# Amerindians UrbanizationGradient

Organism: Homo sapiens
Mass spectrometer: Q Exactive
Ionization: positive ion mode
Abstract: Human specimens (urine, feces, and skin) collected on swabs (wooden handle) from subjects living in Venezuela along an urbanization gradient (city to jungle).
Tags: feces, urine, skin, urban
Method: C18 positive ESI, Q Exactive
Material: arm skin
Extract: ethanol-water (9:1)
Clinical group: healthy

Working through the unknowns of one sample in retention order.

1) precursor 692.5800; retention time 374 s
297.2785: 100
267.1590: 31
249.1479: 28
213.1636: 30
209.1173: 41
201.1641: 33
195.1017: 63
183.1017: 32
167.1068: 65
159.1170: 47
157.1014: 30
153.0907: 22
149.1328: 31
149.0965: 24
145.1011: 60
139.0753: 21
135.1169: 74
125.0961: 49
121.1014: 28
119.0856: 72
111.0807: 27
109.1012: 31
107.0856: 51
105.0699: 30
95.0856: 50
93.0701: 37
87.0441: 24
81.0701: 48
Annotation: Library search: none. Ranked ion formulas (unconfirmed): C42H78NO6+ (100% of fragment height). If right, neutral C42H74O6, [M+NH4]+. Assuming C42H78NO6+: peaks explained: 297.2785 C19H37O2+, 267.1590 C15H23O4+, 249.1479 C15H21O3+, 213.1636 C16H21+, 209.1173 C12H17O3+, 201.1641 C15H21+, 195.1017 C11H15O3+, 183.1017 C10H15O3+, 167.1068 C10H15O2+, 159.1170 C12H15+, 157.1014 C12H13+, 153.0907 C9H13O2+, 149.1328 C11H17+, 149.0965 C10H13O+, 145.1011 C11H13+, 139.0753 C8H11O2+, 135.1169 C10H15+, 119.0856 C9H11+, 111.0807 C7H11O+, 109.1012 C8H13+, 107.0856 C8H11+, 105.0699 C8H9+, 95.0856 C7H11+, 93.0701 C7H9+, 87.0441 C4H7O2+, 81.0701 C6H9+.

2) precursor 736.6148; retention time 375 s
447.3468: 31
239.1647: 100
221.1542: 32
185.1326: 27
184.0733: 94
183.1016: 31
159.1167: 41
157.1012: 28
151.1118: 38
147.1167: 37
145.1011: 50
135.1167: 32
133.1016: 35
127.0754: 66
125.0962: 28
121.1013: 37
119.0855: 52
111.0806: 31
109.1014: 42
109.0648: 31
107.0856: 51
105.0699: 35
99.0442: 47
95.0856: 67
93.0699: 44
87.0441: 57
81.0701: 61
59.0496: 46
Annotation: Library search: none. No formula scored well. By mass alone: 159.1167 C12H15+, 157.1012 C12H13+, 147.1167 C11H15+, 145.1011 C11H13+, 135.1167 C10H15+, 119.0855 C9H11+, 109.1014 C8H13+, 107.0856 C8H11+, 105.0699 C8H9+, 95.0856 C7H11+, 93.0699 C7H9+, 87.0441 C4H7O2+, 81.0701 C6H9+, 59.0496 C3H7O+.

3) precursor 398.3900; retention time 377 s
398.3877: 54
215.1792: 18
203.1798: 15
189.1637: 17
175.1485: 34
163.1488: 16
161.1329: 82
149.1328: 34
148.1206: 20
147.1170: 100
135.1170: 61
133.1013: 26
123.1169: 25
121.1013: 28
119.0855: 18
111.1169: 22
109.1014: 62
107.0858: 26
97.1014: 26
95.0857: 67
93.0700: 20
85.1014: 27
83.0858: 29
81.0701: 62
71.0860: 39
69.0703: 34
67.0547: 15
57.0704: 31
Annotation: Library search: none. No formula scored well. By mass alone: 163.1488 C12H19+, 161.1329 C12H17+, 149.1328 C11H17+, 147.1170 C11H15+, 135.1170 C10H15+, 123.1169 C9H15+, 119.0855 C9H11+, 111.1169 C8H15+, 109.1014 C8H13+, 107.0858 C8H11+, 97.1014 C7H13+, 95.0857 C7H11+, 93.0700 C7H9+, 85.1014 C6H13+, 83.0858 C6H11+, 81.0701 C6H9+, 71.0860 C5H11+, 69.0703 C5H9+, 67.0547 C5H7+, 57.0704 C4H9+.

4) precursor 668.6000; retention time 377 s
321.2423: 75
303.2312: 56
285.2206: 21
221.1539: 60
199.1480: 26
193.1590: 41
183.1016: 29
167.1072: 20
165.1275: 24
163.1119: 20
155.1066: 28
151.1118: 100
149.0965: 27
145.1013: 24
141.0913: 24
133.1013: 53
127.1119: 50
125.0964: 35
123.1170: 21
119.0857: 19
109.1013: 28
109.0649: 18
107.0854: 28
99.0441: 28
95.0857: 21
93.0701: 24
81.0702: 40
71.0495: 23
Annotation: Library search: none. Ranked ion formulas (unconfirmed): C44H78NO3+ (100% of fragment height). By mass alone: 149.0965 C10H13O+, 145.1013 C11H13+, 141.0913 C8H13O2+, 123.1170 C9H15+, 119.0857 C9H11+, 109.1013 C8H13+, 107.0854 C8H11+, 95.0857 C7H11+, 93.0701 C7H9+, 81.0702 C6H9+, 71.0495 C4H7O+.

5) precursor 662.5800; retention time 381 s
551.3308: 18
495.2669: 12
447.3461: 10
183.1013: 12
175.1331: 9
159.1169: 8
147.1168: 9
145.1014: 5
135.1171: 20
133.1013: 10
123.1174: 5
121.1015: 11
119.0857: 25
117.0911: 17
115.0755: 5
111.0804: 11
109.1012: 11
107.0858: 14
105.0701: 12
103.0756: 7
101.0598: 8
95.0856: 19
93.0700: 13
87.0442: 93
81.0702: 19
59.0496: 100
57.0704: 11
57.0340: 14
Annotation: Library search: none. No formula scored well. By mass alone: 159.1169 C12H15+, 147.1168 C11H15+, 135.1171 C10H15+, 119.0857 C9H11+, 109.1012 C8H13+, 107.0858 C8H11+, 105.0701 C8H9+, 103.0756 C5H11O2+, 101.0598 C5H9O2+, 95.0856 C7H11+, 93.0700 C7H9+, 87.0442 C4H7O2+, 81.0702 C6H9+, 59.0496 C3H7O+, 57.0704 C4H9+, 57.0340 C3H5O+.

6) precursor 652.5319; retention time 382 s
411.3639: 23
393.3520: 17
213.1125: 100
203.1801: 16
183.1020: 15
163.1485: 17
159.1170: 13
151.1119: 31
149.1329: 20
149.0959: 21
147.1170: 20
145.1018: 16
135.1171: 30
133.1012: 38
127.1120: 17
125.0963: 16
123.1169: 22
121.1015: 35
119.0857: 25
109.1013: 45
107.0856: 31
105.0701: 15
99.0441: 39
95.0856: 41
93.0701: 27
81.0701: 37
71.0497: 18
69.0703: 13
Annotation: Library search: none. Ranked ion formulas (unconfirmed): C42H70NO4+ (100% of fragment height). By mass alone: 163.1485 C12H19+, 159.1170 C12H15+, 149.1329 C11H17+, 147.1170 C11H15+, 145.1018 C11H13+, 135.1171 C10H15+, 127.1120 C8H15O+, 123.1169 C9H15+, 119.0857 C9H11+, 109.1013 C8H13+, 107.0856 C8H11+, 105.0701 C8H9+, 95.0856 C7H11+, 93.0701 C7H9+, 81.0701 C6H9+, 71.0497 C4H7O+, 69.0703 C5H9+.

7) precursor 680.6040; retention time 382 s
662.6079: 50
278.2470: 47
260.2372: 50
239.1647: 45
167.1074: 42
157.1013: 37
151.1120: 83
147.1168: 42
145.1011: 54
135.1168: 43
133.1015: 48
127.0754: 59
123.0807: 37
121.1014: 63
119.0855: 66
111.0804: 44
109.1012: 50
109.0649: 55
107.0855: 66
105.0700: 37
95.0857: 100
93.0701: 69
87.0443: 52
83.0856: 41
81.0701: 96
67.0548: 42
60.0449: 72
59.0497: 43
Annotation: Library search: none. No formula scored well. By mass alone: 167.1074 C10H15O2+, 157.1013 C12H13+, 151.1120 C10H15O+, 147.1168 C11H15+, 145.1011 C11H13+, 135.1168 C10H15+, 119.0855 C9H11+, 109.1012 C8H13+, 109.0649 C7H9O+, 107.0855 C8H11+, 105.0700 C8H9+, 95.0857 C7H11+, 93.0701 C7H9+, 87.0443 C4H7O2+, 83.0856 C6H11+, 81.0701 C6H9+, 67.0548 C5H7+, 60.0449 C2H6NO+, 59.0497 C3H7O+.

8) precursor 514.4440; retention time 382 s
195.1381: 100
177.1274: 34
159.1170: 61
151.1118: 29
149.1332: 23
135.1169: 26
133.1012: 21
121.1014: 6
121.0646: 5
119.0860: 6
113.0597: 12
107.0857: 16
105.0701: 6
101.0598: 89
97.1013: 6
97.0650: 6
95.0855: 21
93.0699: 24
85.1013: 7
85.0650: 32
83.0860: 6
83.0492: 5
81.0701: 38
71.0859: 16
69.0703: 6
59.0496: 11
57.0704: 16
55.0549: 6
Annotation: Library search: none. Ranked ion formulas (unconfirmed): C30H60NO5+ (100% of fragment height). If right, neutral C30H56O5, [M+NH4]+. Assuming C30H60NO5+: fragment formulas: 195.1381 C12H19O2+, 177.1274 C12H17O+, 159.1170 C12H15+, 151.1118 C10H15O+, 149.1332 C11H17+, 135.1169 C10H15+, 121.0646 C8H9O+, 119.0860 C9H11+, 113.0597 C6H9O2+, 107.0857 C8H11+, 105.0701 C8H9+, 101.0598 C5H9O2+, 97.1013 C7H13+, 97.0650 C6H9O+, 95.0855 C7H11+, 93.0699 C7H9+, 85.1013 C6H13+, 85.0650 C5H9O+, 83.0860 C6H11+, 83.0492 C5H7O+, 81.0701 C6H9+, 71.0859 C5H11+, 69.0703 C5H9+, 59.0496 C3H7O+, 57.0704 C4H9+, 55.0549 C4H7+.

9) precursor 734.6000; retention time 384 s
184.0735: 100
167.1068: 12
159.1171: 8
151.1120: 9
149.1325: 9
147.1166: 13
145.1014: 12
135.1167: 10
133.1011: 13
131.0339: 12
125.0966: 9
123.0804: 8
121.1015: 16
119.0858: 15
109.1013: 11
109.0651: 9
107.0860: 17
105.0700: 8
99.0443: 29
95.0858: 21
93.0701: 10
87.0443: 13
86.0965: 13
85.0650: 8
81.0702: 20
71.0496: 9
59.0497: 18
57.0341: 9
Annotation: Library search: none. No formula scored well. By mass alone: 159.1171 C12H15+, 151.1120 C10H15O+, 149.1325 C11H17+, 147.1166 C11H15+, 145.1014 C11H13+, 135.1167 C10H15+, 119.0858 C9H11+, 109.1013 C8H13+, 109.0651 C7H9O+, 107.0860 C8H11+, 105.0700 C8H9+, 99.0443 C5H7O2+, 95.0858 C7H11+, 93.0701 C7H9+, 87.0443 C4H7O2+, 86.0965 C5H12N+, 85.0650 C5H9O+, 81.0702 C6H9+, 71.0496 C4H7O+, 59.0497 C3H7O+, 57.0341 C3H5O+.

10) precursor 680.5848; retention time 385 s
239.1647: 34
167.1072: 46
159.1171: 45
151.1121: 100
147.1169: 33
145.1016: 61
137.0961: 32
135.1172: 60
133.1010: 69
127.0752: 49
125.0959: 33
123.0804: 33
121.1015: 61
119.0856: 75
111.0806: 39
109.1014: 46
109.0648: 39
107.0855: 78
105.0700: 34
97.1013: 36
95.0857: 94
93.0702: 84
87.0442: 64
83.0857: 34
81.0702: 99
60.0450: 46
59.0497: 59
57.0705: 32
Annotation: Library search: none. Ranked ion formulas (unconfirmed): C41H78NO6+ (100% of fragment height). By mass alone: 159.1171 C12H15+, 151.1121 C10H15O+, 147.1169 C11H15+, 145.1016 C11H13+, 135.1172 C10H15+, 119.0856 C9H11+, 109.1014 C8H13+, 107.0855 C8H11+, 105.0700 C8H9+, 97.1013 C7H13+, 95.0857 C7H11+, 93.0702 C7H9+, 87.0442 C4H7O2+, 83.0857 C6H11+, 81.0702 C6H9+, 60.0450 C2H6NO+, 59.0497 C3H7O+, 57.0705 C4H9+.

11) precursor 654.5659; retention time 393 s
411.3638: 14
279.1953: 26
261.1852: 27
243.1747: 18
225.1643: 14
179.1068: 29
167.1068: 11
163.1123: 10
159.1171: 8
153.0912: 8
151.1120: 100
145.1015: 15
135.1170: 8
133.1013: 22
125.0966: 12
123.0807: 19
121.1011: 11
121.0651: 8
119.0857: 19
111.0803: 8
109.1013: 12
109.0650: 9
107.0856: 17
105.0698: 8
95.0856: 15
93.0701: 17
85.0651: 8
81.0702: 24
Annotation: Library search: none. Ranked ion formulas (unconfirmed): C39H76NO6+ (96% of fragment height). If right, neutral C39H72O6, [M+NH4]+. Assuming C39H76NO6+: fragments: 279.1953 C17H27O3+, 261.1852 C17H25O2+, 243.1747 C17H23O+, 225.1643 C17H21+, 179.1068 C11H15O2+, 167.1068 C10H15O2+, 163.1123 C11H15O+, 159.1171 C12H15+, 153.0912 C9H13O2+, 151.1120 C10H15O+, 145.1015 C11H13+, 135.1170 C10H15+, 121.0651 C8H9O+, 119.0857 C9H11+, 111.0803 C7H11O+, 109.1013 C8H13+, 109.0650 C7H9O+, 107.0856 C8H11+, 105.0698 C8H9+, 95.0856 C7H11+, 93.0701 C7H9+, 85.0651 C5H9O+, 81.0702 C6H9+.

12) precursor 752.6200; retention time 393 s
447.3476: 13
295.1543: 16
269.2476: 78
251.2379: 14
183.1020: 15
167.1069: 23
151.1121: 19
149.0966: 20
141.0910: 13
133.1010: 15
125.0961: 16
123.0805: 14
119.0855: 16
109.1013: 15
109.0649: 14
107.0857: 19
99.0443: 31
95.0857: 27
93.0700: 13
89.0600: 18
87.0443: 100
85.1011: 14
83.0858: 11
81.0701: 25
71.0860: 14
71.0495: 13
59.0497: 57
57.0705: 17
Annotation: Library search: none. Ranked ion formulas (unconfirmed): C48H82NO5+ (100% of fragment height). By mass alone: 151.1121 C10H15O+, 149.0966 C10H13O+, 119.0855 C9H11+, 109.1013 C8H13+, 107.0857 C8H11+, 99.0443 C5H7O2+, 95.0857 C7H11+, 93.0700 C7H9+, 89.0600 C4H9O2+, 87.0443 C4H7O2+, 85.1011 C6H13+, 83.0858 C6H11+, 81.0701 C6H9+, 71.0860 C5H11+, 71.0495 C4H7O+, 59.0497 C3H7O+, 57.0705 C4H9+. Often a marker: 89.0600 (polyethylene glycol unit); isomers are possible.

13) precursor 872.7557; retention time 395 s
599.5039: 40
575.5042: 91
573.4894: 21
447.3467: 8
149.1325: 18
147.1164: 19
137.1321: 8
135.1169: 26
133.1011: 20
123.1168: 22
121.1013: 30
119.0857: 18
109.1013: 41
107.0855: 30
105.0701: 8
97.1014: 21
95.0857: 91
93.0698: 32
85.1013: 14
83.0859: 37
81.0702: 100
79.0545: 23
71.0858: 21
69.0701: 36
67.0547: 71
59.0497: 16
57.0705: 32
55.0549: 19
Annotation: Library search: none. No formula scored well. By mass alone: 149.1325 C11H17+, 147.1164 C11H15+, 137.1321 C10H17+, 135.1169 C10H15+, 123.1168 C9H15+, 119.0857 C9H11+, 109.1013 C8H13+, 107.0855 C8H11+, 105.0701 C8H9+, 97.1014 C7H13+, 95.0857 C7H11+, 93.0698 C7H9+, 85.1013 C6H13+, 83.0859 C6H11+, 81.0702 C6H9+, 79.0545 C6H7+, 71.0858 C5H11+, 69.0701 C5H9+, 67.0547 C5H7+, 59.0497 C3H7O+, 57.0705 C4H9+, 55.0549 C4H7+.

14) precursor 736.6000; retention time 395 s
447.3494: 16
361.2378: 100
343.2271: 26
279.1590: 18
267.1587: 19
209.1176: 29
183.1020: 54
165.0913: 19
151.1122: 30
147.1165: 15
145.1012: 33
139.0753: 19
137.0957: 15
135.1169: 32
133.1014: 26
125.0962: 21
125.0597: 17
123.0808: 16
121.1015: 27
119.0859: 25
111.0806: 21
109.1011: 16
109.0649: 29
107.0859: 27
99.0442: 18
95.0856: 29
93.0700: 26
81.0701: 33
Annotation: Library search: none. Ranked ion formulas (unconfirmed): C44H83NO5P+ (100% of fragment height). By mass alone: 151.1122 C10H15O+, 147.1165 C11H15+, 145.1012 C11H13+, 135.1169 C10H15+, 119.0859 C9H11+, 111.0806 C7H11O+, 109.1011 C8H13+, 107.0859 C8H11+, 99.0442 C5H7O2+, 95.0856 C7H11+, 93.0700 C7H9+, 81.0701 C6H9+.

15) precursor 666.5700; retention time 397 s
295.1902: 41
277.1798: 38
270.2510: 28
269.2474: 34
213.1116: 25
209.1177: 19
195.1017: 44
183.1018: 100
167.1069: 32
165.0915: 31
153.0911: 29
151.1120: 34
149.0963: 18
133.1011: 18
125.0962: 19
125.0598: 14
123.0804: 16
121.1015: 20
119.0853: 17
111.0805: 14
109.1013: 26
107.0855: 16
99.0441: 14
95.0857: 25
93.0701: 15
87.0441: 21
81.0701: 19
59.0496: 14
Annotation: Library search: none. Ranked ion formulas (unconfirmed): C40H76NO6+ (95% of fragment height). By mass alone: 151.1120 C10H15O+, 149.0963 C10H13O+, 119.0853 C9H11+, 109.1013 C8H13+, 107.0855 C8H11+, 95.0857 C7H11+, 93.0701 C7H9+, 87.0441 C4H7O2+, 81.0701 C6H9+, 59.0496 C3H7O+.

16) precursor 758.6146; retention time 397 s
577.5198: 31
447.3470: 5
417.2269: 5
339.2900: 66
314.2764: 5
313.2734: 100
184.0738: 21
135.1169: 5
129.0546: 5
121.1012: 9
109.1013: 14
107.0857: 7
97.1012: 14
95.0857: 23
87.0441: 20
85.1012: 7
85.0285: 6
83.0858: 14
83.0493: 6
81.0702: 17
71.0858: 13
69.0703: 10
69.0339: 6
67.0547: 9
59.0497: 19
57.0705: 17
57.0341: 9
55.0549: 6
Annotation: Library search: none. Ranked ion formulas (unconfirmed): C43H84NO9+ (100% of fragment height). If right, neutral C43H83NO9, [M+H]+. Assuming C43H84NO9+: assigned ions: 577.5198 C37H69O4+, 339.2900 C21H39O3+, 313.2734 C19H37O3+, 135.1169 C10H15+, 129.0546 C6H9O3+, 109.1013 C8H13+, 107.0857 C8H11+, 97.1012 C7H13+, 95.0857 C7H11+, 87.0441 C4H7O2+, 85.1012 C6H13+, 85.0285 C4H5O2+, 83.0858 C6H11+, 83.0493 C5H7O+, 81.0702 C6H9+, 71.0858 C5H11+, 69.0703 C5H9+, 69.0339 C4H5O+, 67.0547 C5H7+, 59.0497 C3H7O+, 57.0705 C4H9+, 57.0341 C3H5O+, 55.0549 C4H7+.

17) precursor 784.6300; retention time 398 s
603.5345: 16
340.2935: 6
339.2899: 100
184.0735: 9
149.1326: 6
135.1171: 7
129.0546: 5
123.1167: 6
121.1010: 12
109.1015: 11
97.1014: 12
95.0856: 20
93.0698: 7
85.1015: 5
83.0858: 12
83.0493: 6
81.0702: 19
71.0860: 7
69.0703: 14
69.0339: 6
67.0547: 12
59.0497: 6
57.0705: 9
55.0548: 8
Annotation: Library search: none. No formula scored well. By mass alone: 149.1326 C11H17+, 135.1171 C10H15+, 123.1167 C9H15+, 109.1015 C8H13+, 97.1014 C7H13+, 95.0856 C7H11+, 93.0698 C7H9+, 85.1015 C6H13+, 83.0858 C6H11+, 83.0493 C5H7O+, 81.0702 C6H9+, 71.0860 C5H11+, 69.0703 C5H9+, 69.0339 C4H5O+, 67.0547 C5H7+, 59.0497 C3H7O+, 57.0705 C4H9+, 55.0548 C4H7+.

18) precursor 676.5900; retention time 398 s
203.1793: 35 = C15H23+
187.1480: 33 = C14H19+
183.1016: 100 = C10H15O3+
173.1323: 25 = C13H17+
167.1067: 39 = C10H15O2+
165.0911: 64 = C10H13O2+
163.1486: 30 = C12H19+
161.1326: 25 = C12H17+
159.1170: 34 = C12H15+
151.1121: 26 = C10H15O+
149.1327: 81 = C11H17+
147.1169: 36 = C11H15+
145.1012: 26 = C11H13+
135.1171: 45 = C10H15+
133.1012: 45
125.0962: 40
121.1013: 71
119.0856: 46 = C9H11+
109.1012: 56 = C8H13+
107.0855: 80 = C8H11+
105.0698: 25 = C8H9+
101.0599: 34 = C5H9O2+
99.0441: 27 = C5H7O2+
95.0855: 76 = C7H11+
93.0700: 56 = C7H9+
87.0441: 25 = C4H7O2+
81.0701: 65 = C6H9+
73.0652: 34 = C4H9O+
Annotation: Ion C42H78NO5+, likely [M+NH4]+ of C42H74O5; structure open. A better scan would help confirm this.

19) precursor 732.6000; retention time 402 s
551.5035: 11 = C35H67O4+
341.3060: 5 = C21H41O3+
314.2778: 7
313.2733: 100 = C19H37O3+
285.2418: 18 = C17H33O3+
209.1171: 5 = C12H17O3+
184.0732: 14 = C9H12O4+•
147.1169: 6 = C11H15+
145.1013: 5 = C11H13+
135.1169: 5 = C10H15+
133.1014: 5
123.1169: 7 = C9H15+
121.1013: 7
109.1011: 14 = C8H13+
107.0857: 6 = C8H11+
97.1012: 5 = C7H13+
95.0857: 23 = C7H11+
87.0441: 12 = C4H7O2+
85.1014: 13 = C6H13+
83.0858: 10 = C6H11+
83.0495: 5 = C5H7O+
81.0700: 13 = C6H9+
71.0859: 23 = C5H11+
69.0703: 8 = C5H9+
67.0547: 6 = C5H7+
59.0496: 5 = C3H7O+
57.0704: 20 = C4H9+
57.0342: 6 = C3H5O+
Annotation: Best ion formula, uncertain: C41H82NO9+. Likely class: Sphingolipids. A better scan would help confirm this.
